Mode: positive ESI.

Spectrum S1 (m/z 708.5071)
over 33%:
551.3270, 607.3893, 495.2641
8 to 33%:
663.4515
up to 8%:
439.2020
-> Not annotated. It comes off at 59.7 min.

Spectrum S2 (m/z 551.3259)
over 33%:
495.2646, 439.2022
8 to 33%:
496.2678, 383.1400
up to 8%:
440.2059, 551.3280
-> Unassigned. It comes off at 59.3 min.

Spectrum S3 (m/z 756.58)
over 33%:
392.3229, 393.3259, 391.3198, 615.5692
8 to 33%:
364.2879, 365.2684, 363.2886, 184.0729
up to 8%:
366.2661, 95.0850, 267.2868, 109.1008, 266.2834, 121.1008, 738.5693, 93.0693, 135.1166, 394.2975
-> Unassigned. It comes off at 60.2 min.

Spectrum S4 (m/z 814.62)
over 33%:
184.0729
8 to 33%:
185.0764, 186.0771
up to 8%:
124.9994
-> Lipid PC 38:3 (C46H86NO8P, [M+H]+); chains and positions are not fixed. The selected precursor is its M+2 isotope peak. It comes off at 56.9 min.

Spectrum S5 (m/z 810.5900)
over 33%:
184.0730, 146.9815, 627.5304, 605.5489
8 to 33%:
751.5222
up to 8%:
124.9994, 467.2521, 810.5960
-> Not annotated. It comes off at 58.9 min.

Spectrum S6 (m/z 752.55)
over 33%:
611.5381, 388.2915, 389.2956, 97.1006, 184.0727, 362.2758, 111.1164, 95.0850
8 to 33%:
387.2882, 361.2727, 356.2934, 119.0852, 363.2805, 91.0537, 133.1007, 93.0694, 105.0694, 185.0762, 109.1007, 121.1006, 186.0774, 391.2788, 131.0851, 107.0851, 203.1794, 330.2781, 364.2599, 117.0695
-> Small ions: 133.1007 C10H13+, 131.0851 C10H11+, 121.1006 C9H13+, 119.0852 C9H11+, 117.0695 C9H9+, 111.1164 C8H15+, 109.1007 C8H13+, 107.0851 C8H11+, 105.0694 C8H9+, 97.1006 C7H13+, 95.0850 C7H11+, 93.0694 C7H9+, 91.0537 C7H7+. Possible markers: 91.0537 (benzyl or tropylium). It comes off at 56.9 min.

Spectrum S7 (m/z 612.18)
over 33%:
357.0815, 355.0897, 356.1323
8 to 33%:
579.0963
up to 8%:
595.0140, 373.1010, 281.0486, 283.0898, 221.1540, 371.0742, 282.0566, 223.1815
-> Likely siloxane background ion. This scan alone may not settle the call. It comes off at 59.0 min.

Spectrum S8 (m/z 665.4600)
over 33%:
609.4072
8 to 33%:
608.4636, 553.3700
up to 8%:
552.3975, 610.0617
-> Ion formula probably C42H64O4P+. The selected precursor is its M+2 isotope peak. It comes off at 60.3 min.

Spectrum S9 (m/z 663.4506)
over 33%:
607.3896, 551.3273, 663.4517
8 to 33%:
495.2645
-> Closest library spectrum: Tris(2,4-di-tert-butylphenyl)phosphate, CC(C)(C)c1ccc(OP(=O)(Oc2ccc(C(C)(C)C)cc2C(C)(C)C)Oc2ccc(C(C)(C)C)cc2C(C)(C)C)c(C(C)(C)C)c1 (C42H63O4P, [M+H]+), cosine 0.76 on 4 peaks; too weak to name it. It comes off at 61.2 min.

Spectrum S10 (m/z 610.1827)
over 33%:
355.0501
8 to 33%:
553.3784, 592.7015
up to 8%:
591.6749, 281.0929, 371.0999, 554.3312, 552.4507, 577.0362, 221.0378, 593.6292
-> Likely siloxane background ion. This scan alone may not settle the call. It comes off at 60.6 min.

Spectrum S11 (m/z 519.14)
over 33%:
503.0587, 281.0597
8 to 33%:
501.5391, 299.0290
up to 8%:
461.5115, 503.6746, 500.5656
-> Likely siloxane background ion. This scan alone may not settle the call. It comes off at 56.6 min.

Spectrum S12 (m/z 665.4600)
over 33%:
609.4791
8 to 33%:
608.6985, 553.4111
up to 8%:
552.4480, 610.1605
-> Ion formula probably C42H64O4P+. The selected precursor is its M+2 isotope peak. It comes off at 59.2 min.

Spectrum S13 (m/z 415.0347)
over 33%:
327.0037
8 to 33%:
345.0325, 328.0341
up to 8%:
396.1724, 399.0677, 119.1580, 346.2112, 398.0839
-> Likely inorganic or metal-containing ion. This scan alone may not settle the call. It comes off at 56.6 min.

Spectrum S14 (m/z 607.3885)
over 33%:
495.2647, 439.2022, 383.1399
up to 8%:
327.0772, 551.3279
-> No confident match or formula. It comes off at 59.2 min.

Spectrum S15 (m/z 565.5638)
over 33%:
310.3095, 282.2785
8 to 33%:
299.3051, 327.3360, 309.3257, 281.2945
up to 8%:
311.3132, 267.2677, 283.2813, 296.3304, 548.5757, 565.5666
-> Not annotated. It comes off at 61.0 min.

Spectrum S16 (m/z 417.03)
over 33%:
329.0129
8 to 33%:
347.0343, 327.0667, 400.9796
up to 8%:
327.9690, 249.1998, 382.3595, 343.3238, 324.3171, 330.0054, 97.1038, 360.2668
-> Likely inorganic or metal-containing ion. This scan alone may not settle the call. It comes off at 56.6 min.

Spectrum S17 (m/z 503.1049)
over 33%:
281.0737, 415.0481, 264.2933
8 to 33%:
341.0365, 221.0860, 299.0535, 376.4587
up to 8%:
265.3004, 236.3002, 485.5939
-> Likely siloxane background ion. This scan alone may not settle the call. It comes off at 56.6 min.

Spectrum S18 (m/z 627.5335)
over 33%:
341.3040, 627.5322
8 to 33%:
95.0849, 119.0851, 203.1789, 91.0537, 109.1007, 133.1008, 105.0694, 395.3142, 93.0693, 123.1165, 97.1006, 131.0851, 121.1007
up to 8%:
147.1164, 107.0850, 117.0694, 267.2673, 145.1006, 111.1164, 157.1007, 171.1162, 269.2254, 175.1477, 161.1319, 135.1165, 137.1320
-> Small ions: 147.1164 C11H15+, 145.1006 C11H13+, 133.1008 C10H13+, 131.0851 C10H11+, 123.1165 C9H15+, 121.1007 C9H13+, 119.0851 C9H11+, 117.0694 C9H9+, 111.1164 C8H15+, 109.1007 C8H13+, 107.0850 C8H11+, 105.0694 C8H9+, 97.1006 C7H13+, 95.0849 C7H11+, 93.0693 C7H9+, 91.0537 C7H7+. Possible markers: 91.0537 (benzyl or tropylium). It comes off at 57.5 min.

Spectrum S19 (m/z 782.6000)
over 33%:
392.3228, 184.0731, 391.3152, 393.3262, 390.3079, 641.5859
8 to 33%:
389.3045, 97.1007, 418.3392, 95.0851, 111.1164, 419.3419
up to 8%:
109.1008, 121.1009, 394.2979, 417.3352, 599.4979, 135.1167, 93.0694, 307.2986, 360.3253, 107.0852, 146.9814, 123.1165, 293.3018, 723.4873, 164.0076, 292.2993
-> Small ions: 121.1009 C9H13+, 111.1164 C8H15+, 109.1008 C8H13+, 97.1007 C7H13+, 95.0851 C7H11+. It comes off at 60.5 min.

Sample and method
Source: Homo sapiens
Instrument: LTQ Orbitrap Velos
Study design: Primary human microvascular endothelial cells were infected with icMERS-CoV or mock-treated, and lipids were profiled over a 0 to 48 h time course. The design compares infected cells with time-matched mock controls to capture the host lipidome response.
Sample: material: primary human microvascular endothelial cells; method: lipidomics, positive mode, HSS T3 column, LTQ Orbitrap Velos; treatment: icMERS-CoV infection; time: 24 h; extract: MPLEx chloroform phase (lipids)
Study: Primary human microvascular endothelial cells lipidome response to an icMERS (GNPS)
Keywords: omics, lipidomics, MERS-CoV
